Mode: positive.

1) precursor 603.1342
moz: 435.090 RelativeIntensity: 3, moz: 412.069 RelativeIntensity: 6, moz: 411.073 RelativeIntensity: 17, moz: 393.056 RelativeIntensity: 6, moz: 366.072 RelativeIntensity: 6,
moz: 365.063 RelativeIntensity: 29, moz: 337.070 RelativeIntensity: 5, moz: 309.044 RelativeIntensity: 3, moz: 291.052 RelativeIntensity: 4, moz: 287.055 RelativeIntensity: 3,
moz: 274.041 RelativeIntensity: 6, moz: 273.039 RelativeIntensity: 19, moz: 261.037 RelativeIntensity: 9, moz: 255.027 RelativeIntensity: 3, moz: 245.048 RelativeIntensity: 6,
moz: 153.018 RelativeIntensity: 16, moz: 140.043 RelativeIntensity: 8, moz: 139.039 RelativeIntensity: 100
C28H27O15+; most likely C28H26O15 as [M+H]+. No structure assigned. Likely class: Flavonoids. Confidence 0.82. Eluted at 3.9 min.
Annotated peaks: 411.073 C21H15O9+; 337.070 C19H13O6+; 273.039 C14H9O6+; 139.039 C7H7O3+

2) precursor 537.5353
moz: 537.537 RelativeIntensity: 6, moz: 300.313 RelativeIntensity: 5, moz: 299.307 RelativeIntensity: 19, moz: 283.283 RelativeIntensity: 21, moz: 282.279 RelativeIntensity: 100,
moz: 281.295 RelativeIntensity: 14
Tentatively N-[2-(hexadecanoylamino)ethyl]hexadecanamide, CCCCCCCCCCCCCCCC(=O)NCCNC(=O)CCCCCCCCCCCCCCC or a related isomer (C34H68N2O2, [M+H]+). Likely class: Fatty Acyls. Confidence 0.68. Eluted at 12.0 min.
Structure candidates for C34H68N2O2 [M+H]+, most likely first: N-[2-(hexadecanoylamino)ethyl]hexadecanamide, CCCCCCCCCCCCCCCC(=O)NCCNC(=O)CCCCCCCCCCCCCCC (0.68); other (0.32)
Annotated peaks: 537.537 C34H69N2O2+ precursor; 299.307 C18H39N2O+; 282.279 C18H36NO+; 281.295 C18H37N2+

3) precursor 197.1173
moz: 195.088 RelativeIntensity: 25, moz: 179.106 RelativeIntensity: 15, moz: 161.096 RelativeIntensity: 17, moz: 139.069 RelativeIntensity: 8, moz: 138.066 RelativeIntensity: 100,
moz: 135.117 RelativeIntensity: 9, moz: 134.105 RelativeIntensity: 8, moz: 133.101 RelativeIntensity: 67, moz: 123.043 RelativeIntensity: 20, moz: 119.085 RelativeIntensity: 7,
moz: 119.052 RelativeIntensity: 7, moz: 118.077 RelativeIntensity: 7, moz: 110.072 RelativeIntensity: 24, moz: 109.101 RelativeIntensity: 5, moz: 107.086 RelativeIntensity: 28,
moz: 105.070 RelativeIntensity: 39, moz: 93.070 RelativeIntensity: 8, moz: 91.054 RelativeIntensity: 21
Composition C11H17O3+; not identified further. Confidence 1.00. Eluted at 3.7 min.
Annotated peaks: 179.106 C11H15O2+ (H2O lost); 161.096 C11H13O+ (2 H2O lost); 135.117 C10H15+ (CH2O3 lost); 133.101 C10H13+ (CH2O2 + H2O lost); 119.085 C9H11+ (C2H6O3 lost); 109.101 C8H13+ (C3H4O3 lost); 107.086 C8H11+ (C3H6O3 lost); 105.070 C8H9+ (C3H8O3 lost); 93.070 C7H9+; 91.054 C7H7+

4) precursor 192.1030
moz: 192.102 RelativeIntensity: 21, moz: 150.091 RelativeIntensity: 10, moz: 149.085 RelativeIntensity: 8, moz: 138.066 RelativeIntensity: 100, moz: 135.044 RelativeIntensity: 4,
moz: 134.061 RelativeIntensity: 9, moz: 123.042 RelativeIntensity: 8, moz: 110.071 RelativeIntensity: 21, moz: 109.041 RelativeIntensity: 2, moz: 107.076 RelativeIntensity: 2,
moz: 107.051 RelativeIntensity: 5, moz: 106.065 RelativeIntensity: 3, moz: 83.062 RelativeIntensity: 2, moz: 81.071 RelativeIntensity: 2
Tentative composition C11H14NO2+. This scan alone may not settle the call. Eluted at 2.8 min.

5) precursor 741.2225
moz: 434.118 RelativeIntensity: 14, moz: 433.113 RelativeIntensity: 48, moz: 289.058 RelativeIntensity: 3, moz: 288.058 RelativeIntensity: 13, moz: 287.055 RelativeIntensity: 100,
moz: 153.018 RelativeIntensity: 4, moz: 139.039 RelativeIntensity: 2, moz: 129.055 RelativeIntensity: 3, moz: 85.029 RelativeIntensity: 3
Tentatively CC1OC(Oc2c(-c3ccc(O)cc3)oc3cc(OC4OC(CO)C(O)C(O)C4OC4OC(C)C(O)C(O)C4O)cc(O)c3c2=O)C(O)C(O)C1O or a related isomer (C33H40O19, [M+H]+). Likely class: Flavonoids. Confidence 0.53. Eluted at 3.9 min.
Structure candidates for C33H40O19 [M+H]+, most likely first: CC1OC(Oc2cc(O)c3c(=O)c(OC4OC(C)C(O)C(O)C4OC4OC(CO)C(O)C(O)C4O)c(-c4ccc(O)cc4)oc3c2)C(O)C(O)C1O (0.13); CC1OC(Oc2cc(O)c3c(=O)c(OC4OC(C)C(OC5OC(CO)C(O)C(O)C5O)C(O)C4O)c(-c4ccc(O)cc4)oc3c2)C(O)C(O)C1O (0.13); Kaempferol-3-Glucoside-2''-Rhamnoside-7-Rhamnoside, CC1OC(Oc2cc(O)c3c(=O)c(OC4OC(CO)C(O)C(O)C4OC4OC(C)C(O)C(O)C4O)c(-c4ccc(O)cc4)oc3c2)C(O)C(O)C1O (0.08); CC1OC(Oc2c(-c3ccc(O)cc3)oc3cc(OC4OC(CO)C(O)C(O)C4OC4OC(C)C(O)C(O)C4O)cc(O)c3c2=O)C(O)C(O)C1O (0.08); other (0.58)
Annotated peaks: 433.113 C21H21O10+; 287.055 C15H11O6+

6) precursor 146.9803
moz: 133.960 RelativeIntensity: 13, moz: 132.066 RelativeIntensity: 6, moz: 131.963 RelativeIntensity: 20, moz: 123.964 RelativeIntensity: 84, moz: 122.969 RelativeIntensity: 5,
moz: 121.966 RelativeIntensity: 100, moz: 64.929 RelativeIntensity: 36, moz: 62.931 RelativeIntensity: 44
Likely inorganic or metal-containing ion. Confidence 0.80. Eluted at 13.1 min.

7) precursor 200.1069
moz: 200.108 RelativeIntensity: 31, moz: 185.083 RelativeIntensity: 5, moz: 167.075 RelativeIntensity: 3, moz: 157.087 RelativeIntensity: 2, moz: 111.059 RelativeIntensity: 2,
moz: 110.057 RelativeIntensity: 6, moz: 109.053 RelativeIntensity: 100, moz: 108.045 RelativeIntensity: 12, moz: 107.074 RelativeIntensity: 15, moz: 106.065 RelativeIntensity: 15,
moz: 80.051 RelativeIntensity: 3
Tentatively 3-(4-methylanilino)phenol, Cc1ccc(Nc2cccc(O)c2)cc1 or a related isomer (C13H13NO, [M+H]+). Confidence 0.51. Eluted at 5.6 min.
Annotated peaks: 200.108 C13H14NO+ precursor; 109.053 C6H7NO+•; 108.045 C6H6NO+ (C7H8 lost); 107.074 C7H9N+•; 106.065 C7H8N+ (C6H6O lost)

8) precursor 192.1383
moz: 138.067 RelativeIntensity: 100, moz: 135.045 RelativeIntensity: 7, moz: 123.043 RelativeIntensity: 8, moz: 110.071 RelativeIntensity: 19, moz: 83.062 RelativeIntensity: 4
Tentative composition C12H18NO+. Some main peaks are unassigned, so the spectrum may be mixed. Eluted at 5.3 min.

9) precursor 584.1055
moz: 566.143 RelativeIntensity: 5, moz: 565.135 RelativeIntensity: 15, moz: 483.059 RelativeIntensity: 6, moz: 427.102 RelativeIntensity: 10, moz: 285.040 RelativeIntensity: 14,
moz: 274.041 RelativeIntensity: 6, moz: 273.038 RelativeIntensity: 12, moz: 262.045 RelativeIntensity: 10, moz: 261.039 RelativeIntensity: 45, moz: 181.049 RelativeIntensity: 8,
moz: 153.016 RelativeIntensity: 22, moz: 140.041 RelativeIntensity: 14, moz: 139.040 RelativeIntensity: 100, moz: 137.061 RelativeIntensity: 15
Small ions: 139.040 C7H7O3+, 137.061 C8H9O2+. Formula: undetermined. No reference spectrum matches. Eluted at 4.5 min.

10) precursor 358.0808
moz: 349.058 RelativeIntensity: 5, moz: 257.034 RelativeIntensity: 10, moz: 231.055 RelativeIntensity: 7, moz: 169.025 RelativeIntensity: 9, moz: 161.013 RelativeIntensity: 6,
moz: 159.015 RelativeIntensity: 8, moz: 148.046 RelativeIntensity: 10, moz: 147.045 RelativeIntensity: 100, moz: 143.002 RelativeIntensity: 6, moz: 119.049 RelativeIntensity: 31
Formula: undetermined. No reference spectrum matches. Eluted at 2.8 min.

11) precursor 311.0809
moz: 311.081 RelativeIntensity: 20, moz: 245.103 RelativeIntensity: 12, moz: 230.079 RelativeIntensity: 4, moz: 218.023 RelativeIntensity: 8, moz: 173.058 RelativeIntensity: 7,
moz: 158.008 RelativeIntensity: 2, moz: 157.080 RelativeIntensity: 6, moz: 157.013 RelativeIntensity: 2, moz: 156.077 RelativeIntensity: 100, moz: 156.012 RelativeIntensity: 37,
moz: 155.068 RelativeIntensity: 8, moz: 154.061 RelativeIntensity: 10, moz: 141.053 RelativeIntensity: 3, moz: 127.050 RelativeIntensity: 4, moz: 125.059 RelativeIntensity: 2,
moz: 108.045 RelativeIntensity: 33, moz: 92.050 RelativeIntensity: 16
[M+H]+ of C12H14N4O4S, probably Sulfadimethoxine, COc1cc(NS(=O)(=O)c2ccc(N)cc2)nc(OC)n1. Likely class: Benzene and substituted derivatives. Confidence 0.79. Eluted at 4.4 min.
Structure candidates for C12H14N4O4S [M+H]+, most likely first: Sulfadimethoxine, COc1cc(NS(=O)(=O)c2ccc(N)cc2)nc(OC)n1 (0.79); sulphamoprine, COc1cc(OC)nc(NS(=O)(=O)c2ccc(N)cc2)n1 (0.09); Sulfadoxine, COc1ncnc(NS(=O)(=O)c2ccc(N)cc2)c1OC (0.05); other (0.07)
Annotated peaks: 311.081 C12H15N4O4S+ precursor; 245.103 C12H13N4O2+ (H2O2S lost); 218.023 C6H8N3O4S+ (C6H7N lost); 156.077 C6H10N3O2+; 156.012 C6H6NO2S+; 154.061 C6H8N3O2+; 127.050 C5H7N2O2+; 108.045 C6H6NO+; 92.050 C6H6N+

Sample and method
Source given for the study: food metagenome
MS platform: maXis
Study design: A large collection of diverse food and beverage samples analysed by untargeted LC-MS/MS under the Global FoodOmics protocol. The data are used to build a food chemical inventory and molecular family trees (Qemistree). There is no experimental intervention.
Sample metadata: material: Assam; method: dilution 5x
Dataset: GFOP - subsets - Qemistree
MassIVE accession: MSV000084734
